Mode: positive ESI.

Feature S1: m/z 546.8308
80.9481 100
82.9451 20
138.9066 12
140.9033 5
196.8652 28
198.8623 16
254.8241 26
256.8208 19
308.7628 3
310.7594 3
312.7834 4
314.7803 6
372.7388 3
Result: Reads as inorganic or metal-containing ion. Estimated probability 0.80. RT 38 s.

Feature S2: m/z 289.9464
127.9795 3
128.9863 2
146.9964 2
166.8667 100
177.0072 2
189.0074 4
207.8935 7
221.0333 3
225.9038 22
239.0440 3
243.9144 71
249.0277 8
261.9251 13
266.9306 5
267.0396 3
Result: Reads as inorganic or metal-containing ion. Estimated probability 0.80. RT 45 s.

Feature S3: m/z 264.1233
86.0602 2
119.0857 2
158.0965 2
160.1123 2
175.1347 2
176.1071 3
177.1027 9
186.0915 2
190.0866 2
190.1230 4 C12H16NO+ loss of C2H2O3
192.1136 4
200.1068 4 C13H14NO+ loss of CH2O2 + H2O
203.0952 2
204.0656 2
204.1014 4 C12H14NO2+ loss of C2H4O2
204.1382 3
214.0691 3
218.0815 2
218.1179 11 C13H16NO2+ loss of CH2O2
218.1542 2
219.1138 2
220.1336 2
228.1013 4 C14H14NO2+ loss of 2 H2O
232.0792 3
232.0987 6
232.1338 2
246.0736 2
246.1124 79 C14H16NO3+ loss of H2O
246.1508 7
247.1073 3
247.1442 2
264.1237 100 C14H18NO4+ precursor
Result: Likely formula C14H17NO4 ([M+H]+, ion C14H18NO4+). Estimated probability 0.84. RT 185 s.

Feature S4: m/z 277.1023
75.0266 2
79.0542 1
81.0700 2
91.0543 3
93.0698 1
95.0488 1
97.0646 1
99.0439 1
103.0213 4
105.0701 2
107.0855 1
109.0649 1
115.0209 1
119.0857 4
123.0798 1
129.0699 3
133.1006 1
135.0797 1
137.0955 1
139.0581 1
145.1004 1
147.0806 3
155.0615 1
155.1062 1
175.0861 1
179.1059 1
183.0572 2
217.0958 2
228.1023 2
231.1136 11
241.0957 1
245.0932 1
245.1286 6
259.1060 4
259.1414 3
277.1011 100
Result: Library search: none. No confident formula. Fragments with one fitting formula: 129.0699 C10H9+, 119.0857 C9H11+, 109.0649 C7H9O+, 107.0855 C8H11+, 105.0701 C8H9+, 99.0439 C5H7O2+, 97.0646 C6H9O+, 95.0488 C6H7O+, 93.0698 C7H9+, 91.0543 C7H7+, 81.0700 C6H9+, 79.0542 C6H7+. Commonly read as 91.0543 (benzyl or tropylium), though other structures fit. RT 219 s.

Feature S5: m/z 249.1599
130.0652 5 C9H8N+ loss of C5H13NO2
146.0601 11 C9H8NO+ loss of C5H13NO
157.0760 4
158.0602 58
161.0959 2
175.0874 5 C10H11N2O+ loss of C4H10O
176.1068 2
188.1309 3
203.1041 2
203.1551 8 C13H19N2+ loss of CH2O2
204.1016 2
216.1263 5
217.0976 11
217.1306 2
231.1495 79 C14H19N2O+ loss of H2O
249.1600 100 C14H21N2O2+ precursor
Result: Tentative composition C14H21N2O2+. Estimated probability 0.88. RT 247 s.

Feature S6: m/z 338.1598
107.0856 3
119.0858 4
177.0910 3
201.0908 4
214.0872 4
217.1094 4
218.0818 5 C12H12NO3+ loss of C5H12O3
218.1176 9 C13H16NO2+ loss of C4H8O4
220.0976 3
228.1023 11 C14H14NO2+ loss of C3H10O4
232.0979 5 C13H14NO3+ loss of C4H10O3
246.1128 100 C14H16NO3+ loss of C3H8O3
260.0926 7 C14H14NO4+ loss of C3H10O2
260.1290 6 C15H18NO3+ loss of C2H6O3
264.1244 4
274.1078 92 C15H16NO4+ loss of C2H8O2
274.1438 4 C16H20NO3+ loss of CH2O2 + H2O
275.1302 3
278.1061 7
278.1357 7
288.0879 7
288.1235 18 C16H18NO4+ loss of CH6O2
292.1202 8
292.1563 5
293.1483 4
302.1041 4
302.1426 7
303.1248 5
306.0984 10
306.1343 21 C16H20NO5+ loss of CH4O
320.1146 14
320.1503 25 C17H22NO5+ loss of H2O
320.1871 6
320.2208 6
321.1361 10
338.1605 67 C17H24NO6+ precursor
Result: Likely formula C17H23NO6 ([M+H]+, ion C17H24NO6+). Estimated probability 0.89. RT 264 s.

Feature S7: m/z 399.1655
109.0648 27 C7H9O+
135.0804 32 C9H11O+
163.0753 28 C10H11O2+
165.0913 25 C10H13O2+
173.0964 31 C12H13O+
187.0759 25 C12H11O2+
189.0911 30 C12H13O2+
201.0903 34 C13H13O2+ loss of C6H14O7
215.1060 37 C14H15O2+ loss of C5H12O7
217.0854 30 C13H13O3+ loss of C6H14O6
229.1230 34 C15H17O2+ loss of C4H10O7
231.1006 25
234.1125 28
236.1281 44
243.1019 36
257.1169 46 C16H17O3+ loss of C3H10O6
261.1123 34 C15H17O4+ loss of C4H10O5
271.0972 28 C16H15O4+ loss of C3H12O5
275.1278 31 C16H19O4+ loss of C3H8O5
280.1185 48
285.1129 32 C17H17O4+ loss of C2H10O5
289.1087 34
289.1440 25 C17H21O4+ loss of C2H6O5
296.1492 70
303.1229 60 C17H19O5+ loss of C2H8O4
307.1184 27 C16H19O6+ loss of C3H8O3
317.1377 38 C18H21O5+ loss of CH6O4
321.1331 43 C17H21O6+ loss of C2H6O3
322.1288 100
335.1516 33
340.1391 85
349.1272 38
364.1451 31
381.1544 26 C19H25O8+ loss of H2O
382.1551 32
399.1599 28
Result: Likely formula C19H26O9 ([M+H]+, ion C19H27O9+). Estimated probability 0.82. RT 317 s.

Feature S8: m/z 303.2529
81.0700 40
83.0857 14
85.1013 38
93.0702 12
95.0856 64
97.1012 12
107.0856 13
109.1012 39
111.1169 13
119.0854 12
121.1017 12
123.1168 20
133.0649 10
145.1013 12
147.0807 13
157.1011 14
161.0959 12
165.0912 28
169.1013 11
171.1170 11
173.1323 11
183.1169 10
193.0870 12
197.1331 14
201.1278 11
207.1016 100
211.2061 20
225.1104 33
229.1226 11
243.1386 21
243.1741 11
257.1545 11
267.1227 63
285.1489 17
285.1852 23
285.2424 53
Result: Likely formula C17H34O4 ([M+H]+, ion C17H35O4+). RT 578 s.

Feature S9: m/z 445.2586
81.0701 80 C6H9+
93.0700 90 C7H9+
95.0855 98 C7H11+
97.0648 58 C6H9O+
105.0701 75 C8H9+
107.0857 93 C8H11+
109.1012 80 C8H13+
119.0857 86 C9H11+
121.0649 57 C8H9O+
121.1012 95 C9H13+
123.0802 68 C8H11O+
131.0857 51 C10H11+
133.1013 79 C10H13+
135.0804 55 C9H11O+
143.0856 51 C11H11+
145.1017 100 C11H13+
147.1169 71 C11H15+
149.0960 59 C10H13O+
157.1012 91 C12H13+
159.0808 62 C11H11O+
159.1171 67 C12H15+
161.0963 76 C11H13O+
163.1119 58 C11H15O+
171.1171 76 C13H15+
173.1327 84 C13H17+
180.1142 60 C11H16O2+•
187.1116 59 C13H15O+
195.1174 62 C15H15+
199.1119 54 C14H15O+
217.1220 57 C14H17O2+
297.1489 69 C19H21O3+ loss of C7H16O3
318.1805 98
377.2110 53 C25H29O3+ loss of CH8O3
417.2078 60
427.2484 68 C26H35O5+ loss of H2O
445.2635 66 C26H37O6+ precursor
Result: Tentative composition C26H37O6+. Estimated probability 0.89. RT 583 s.

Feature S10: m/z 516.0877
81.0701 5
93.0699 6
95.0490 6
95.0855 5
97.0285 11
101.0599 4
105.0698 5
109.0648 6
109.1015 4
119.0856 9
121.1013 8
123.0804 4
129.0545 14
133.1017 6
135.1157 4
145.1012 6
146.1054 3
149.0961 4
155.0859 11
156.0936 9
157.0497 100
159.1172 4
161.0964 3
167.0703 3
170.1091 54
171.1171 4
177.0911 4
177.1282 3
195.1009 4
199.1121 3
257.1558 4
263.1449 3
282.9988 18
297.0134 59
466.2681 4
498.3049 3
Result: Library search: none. Formula candidates: C18H24NNaO13P+, score 0.17. Fragments with one fitting formula: 157.0497 C7H9O4+, 155.0859 C12H11+, 145.1012 C11H13+, 133.1017 C10H13+, 129.0545 C6H9O3+, 121.1013 C9H13+, 119.0856 C9H11+, 109.0648 C7H9O+, 105.0698 C8H9+, 97.0285 C5H5O2+, 95.0490 C6H7O+, 93.0699 C7H9+, 81.0701 C6H9+. RT 591 s.

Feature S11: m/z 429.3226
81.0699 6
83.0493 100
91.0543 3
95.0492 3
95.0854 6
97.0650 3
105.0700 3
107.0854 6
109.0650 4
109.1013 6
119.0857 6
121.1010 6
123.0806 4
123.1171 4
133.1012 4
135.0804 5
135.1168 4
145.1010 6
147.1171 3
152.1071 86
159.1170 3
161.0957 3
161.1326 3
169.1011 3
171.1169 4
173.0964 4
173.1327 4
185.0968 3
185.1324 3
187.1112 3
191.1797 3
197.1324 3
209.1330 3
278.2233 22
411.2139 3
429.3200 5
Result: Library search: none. Formula candidates: C25H41N4O2+, score 0.56. Top candidate: [M+H]+ of C25H40N4O2. Under C25H41N4O2+: fragments: 278.2233 C16H28N3O+, 152.1071 C9H14NO+, 145.1010 C11H13+, 135.0804 C9H11O+, 123.1171 C9H15+, 121.1010 C9H13+, 119.0857 C9H11+, 109.1013 C8H13+, 107.0854 C8H11+, 95.0854 C7H11+, 83.0493 C5H7O+, 81.0699 C6H9+. RT 594 s.

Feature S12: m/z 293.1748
85.0651 2
107.0856 2
131.0856 3
133.1012 4 C10H13+ loss of C7H12O4
135.0806 3
159.0806 3
161.0963 11 C11H13O+ loss of C6H12O3
163.0756 3
173.1330 2
177.0912 19 C11H13O2+ loss of C6H12O2
191.1435 3
201.1277 2
203.1067 8 C13H15O2+ loss of C4H10O2
205.0862 3
209.1174 6 C12H17O3+ loss of C5H8O
215.1434 5 C15H19O+ loss of C2H6O3
218.1303 5
219.1382 27 C14H19O2+ loss of C3H6O2
233.1538 6 C15H21O2+ loss of C2H4O2
236.0942 3
251.1644 5 C15H23O3+ loss of C2H2O
261.1487 100 C16H21O3+ loss of CH4O
Result: Likely formula C17H24O4 ([M+H]+, ion C17H25O4+). Estimated probability 0.85. RT 631 s.

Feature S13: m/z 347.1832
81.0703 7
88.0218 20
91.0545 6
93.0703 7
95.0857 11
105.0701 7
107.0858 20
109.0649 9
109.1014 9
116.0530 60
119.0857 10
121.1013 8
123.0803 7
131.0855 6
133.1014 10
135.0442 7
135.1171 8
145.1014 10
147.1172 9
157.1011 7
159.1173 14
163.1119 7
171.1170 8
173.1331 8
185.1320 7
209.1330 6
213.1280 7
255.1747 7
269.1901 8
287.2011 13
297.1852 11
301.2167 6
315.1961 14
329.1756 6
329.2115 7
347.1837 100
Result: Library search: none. No confident formula. Fragments with one fitting formula: 173.1331 C13H17+, 171.1170 C13H15+, 163.1119 C11H15O+, 159.1173 C12H15+, 157.1011 C12H13+, 147.1172 C11H15+, 145.1014 C11H13+, 135.1171 C10H15+, 133.1014 C10H13+, 131.0855 C10H11+, 123.0803 C8H11O+, 121.1013 C9H13+, 119.0857 C9H11+, 109.1014 C8H13+, 109.0649 C7H9O+, 107.0858 C8H11+, 105.0701 C8H9+, 95.0857 C7H11+, 93.0703 C7H9+, 91.0545 C7H7+, 81.0703 C6H9+. RT 633 s.

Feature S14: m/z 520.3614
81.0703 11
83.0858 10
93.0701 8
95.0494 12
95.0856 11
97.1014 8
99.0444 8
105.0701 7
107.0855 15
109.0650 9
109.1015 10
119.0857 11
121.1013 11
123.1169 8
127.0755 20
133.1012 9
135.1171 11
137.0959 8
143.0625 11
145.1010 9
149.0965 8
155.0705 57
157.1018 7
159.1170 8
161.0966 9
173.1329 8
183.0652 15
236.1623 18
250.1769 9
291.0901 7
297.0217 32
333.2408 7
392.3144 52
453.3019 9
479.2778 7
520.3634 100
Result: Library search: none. No confident formula. Fragments with one fitting formula: 173.1329 C13H17+, 159.1170 C12H15+, 157.1018 C12H13+, 155.0705 C8H11O3+, 149.0965 C10H13O+, 145.1010 C11H13+, 137.0959 C9H13O+, 135.1171 C10H15+, 133.1012 C10H13+, 127.0755 C7H11O2+, 123.1169 C9H15+, 121.1013 C9H13+, 119.0857 C9H11+, 109.1015 C8H13+, 109.0650 C7H9O+, 107.0855 C8H11+, 105.0701 C8H9+, 99.0444 C5H7O2+, 97.1014 C7H13+, 95.0856 C7H11+, 95.0494 C6H7O+, 93.0701 C7H9+, 83.0858 C6H11+, 81.0703 C6H9+. RT 647 s.

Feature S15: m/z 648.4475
81.0702 9 C6H9+
83.0494 10 C5H7O+
85.0653 5 C5H9O+
93.0699 7 C7H9+
95.0857 10 C7H11+
97.0648 12 C6H9O+
99.0805 6 C6H11O+
107.0856 10 C8H11+
109.0645 5 C7H9O+
109.1013 11 C8H13+
115.0753 41 C6H11O2+
121.1012 8 C9H13+
129.0914 35 C7H13O2+
133.0650 5 C9H9O+
133.1015 10 C10H13+
135.1171 8 C10H15+
145.1017 6 C11H13+
147.1168 7 C11H15+
157.1015 5 C12H13+
159.1170 7 C12H15+
161.0960 5 C11H13O+
161.1327 5 C12H17+
165.0551 7 C9H9O3+
165.1266 6 C11H17O+
173.1331 6 C13H17+
191.0700 6 C11H11O3+
215.1806 6
219.1015 8 C13H15O3+
233.1176 7 C14H17O3+
265.2168 9 C17H29O2+
273.1505 7
281.1539 9 C19H21O2+
299.1646 100 C19H23O3+
317.1762 11
331.1912 6 C20H27O4+
648.4407 5 C37H62NO8+ precursor
Result: Tentative composition C37H62NO8+. Estimated probability 0.57. RT 663 s.

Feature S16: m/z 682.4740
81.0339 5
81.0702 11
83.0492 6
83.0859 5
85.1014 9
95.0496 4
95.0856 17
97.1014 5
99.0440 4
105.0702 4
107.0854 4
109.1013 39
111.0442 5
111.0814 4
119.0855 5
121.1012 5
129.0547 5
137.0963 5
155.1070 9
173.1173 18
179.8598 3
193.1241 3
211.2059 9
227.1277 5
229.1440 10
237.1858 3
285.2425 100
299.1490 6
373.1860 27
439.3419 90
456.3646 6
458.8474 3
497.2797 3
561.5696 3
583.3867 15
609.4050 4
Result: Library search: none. No confident formula. Fragments with one fitting formula: 173.1173 C9H17O3+, 155.1070 C9H15O2+, 129.0547 C6H9O3+, 121.1012 C9H13+, 119.0855 C9H11+, 111.0442 C6H7O2+, 109.1013 C8H13+, 97.1014 C7H13+, 95.0856 C7H11+, 85.1014 C6H13+, 83.0859 C6H11+, 83.0492 C5H7O+, 81.0702 C6H9+. RT 670 s.

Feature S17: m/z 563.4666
85.0760 3
87.0921 2
104.9798 2
111.0442 4
121.1011 3
123.0417 2
153.0555 10 C8H9O3+
181.0498 11 C9H9O4+
181.1233 4
191.1068 7 C12H15O2+
209.1174 100 C12H17O3+
219.1013 4
222.9544 2
237.1123 93 C13H17O4+
265.1786 3
293.1750 8 C17H25O4+
384.7189 2
416.9394 2
476.2182 3
503.2435 25
504.2508 5
507.4052 4
535.2719 26
Result: Tentative composition C35H63O5+. Estimated probability 0.53. RT 721 s.

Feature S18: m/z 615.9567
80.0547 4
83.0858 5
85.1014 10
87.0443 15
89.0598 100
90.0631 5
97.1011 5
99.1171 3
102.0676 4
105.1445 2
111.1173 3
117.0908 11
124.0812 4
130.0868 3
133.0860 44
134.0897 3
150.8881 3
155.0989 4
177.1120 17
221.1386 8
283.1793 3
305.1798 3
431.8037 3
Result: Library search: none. No confident formula. Fragments with one fitting formula: 133.0860 C6H13O3+, 117.0908 C6H13O2+, 89.0598 C4H9O2+, 87.0443 C4H7O2+, 85.1014 C6H13+. Commonly read as 133.0860 (polyethylene glycol unit), 89.0598 (polyethylene glycol unit), though other structures fit. RT 746 s.

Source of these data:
Source given for the study: environmental samples
Instrument: Q Exactive
Study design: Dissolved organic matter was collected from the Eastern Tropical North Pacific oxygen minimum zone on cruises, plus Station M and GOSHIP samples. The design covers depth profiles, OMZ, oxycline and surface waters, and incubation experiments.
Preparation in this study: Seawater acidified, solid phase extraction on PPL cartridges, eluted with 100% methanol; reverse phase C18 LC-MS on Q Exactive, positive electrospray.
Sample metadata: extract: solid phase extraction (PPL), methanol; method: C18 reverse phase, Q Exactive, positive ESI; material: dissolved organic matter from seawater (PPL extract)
Title: Lab ETNP 2017 and 2018
Accession: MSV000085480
